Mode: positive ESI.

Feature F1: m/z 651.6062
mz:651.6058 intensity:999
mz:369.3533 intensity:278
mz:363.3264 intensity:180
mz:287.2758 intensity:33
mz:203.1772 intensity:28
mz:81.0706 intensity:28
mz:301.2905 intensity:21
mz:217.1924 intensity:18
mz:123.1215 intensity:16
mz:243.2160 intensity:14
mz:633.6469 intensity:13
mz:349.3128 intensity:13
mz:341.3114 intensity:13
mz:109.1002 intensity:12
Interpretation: Tentatively the lipid CE 18:1 (C45H78O2, [M+H]+). A better scan would help confirm this. (p = 0.59). tR 659 s.
Fragment ions: 651.6058: C45H79O2+ precursor; 369.3533: C27H45+; 363.3264: C24H43O2+; 301.2905: C22H37+; 109.1002: C8H13+; 81.0706: C6H9+

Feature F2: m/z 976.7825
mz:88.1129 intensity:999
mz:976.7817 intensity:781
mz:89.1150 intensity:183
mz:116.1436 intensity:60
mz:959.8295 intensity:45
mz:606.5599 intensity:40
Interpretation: Fragments with one fitting formula: 116.1436 C7H18N+, 88.1129 C5H14N+. Formula: undetermined. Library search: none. tR 647 s.

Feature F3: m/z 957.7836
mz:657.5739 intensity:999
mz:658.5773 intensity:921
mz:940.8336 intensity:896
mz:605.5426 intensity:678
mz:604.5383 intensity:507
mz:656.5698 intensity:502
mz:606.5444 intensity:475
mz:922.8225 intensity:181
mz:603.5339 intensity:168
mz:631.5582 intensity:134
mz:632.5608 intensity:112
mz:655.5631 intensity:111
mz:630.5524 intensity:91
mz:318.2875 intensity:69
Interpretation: Composition C61H106NaO6+; not identified further. This ion alone may not settle the call. tR 642 s.

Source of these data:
Organism or sample type: Homo sapiens
Medium: delipidated serum DMEM
Strain: HuH-7_Lok
Material: HuH-7_Lok liver cell line cells
Treatment: BSA-oleate
Dose: 200 µM oleate for 24 h
Genotype: PPP1R3B knockdown (shRNA)
Data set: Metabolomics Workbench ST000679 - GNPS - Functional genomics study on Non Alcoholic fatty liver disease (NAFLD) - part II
Tags: Metabolomics Workbench, ST000679, MS analysis
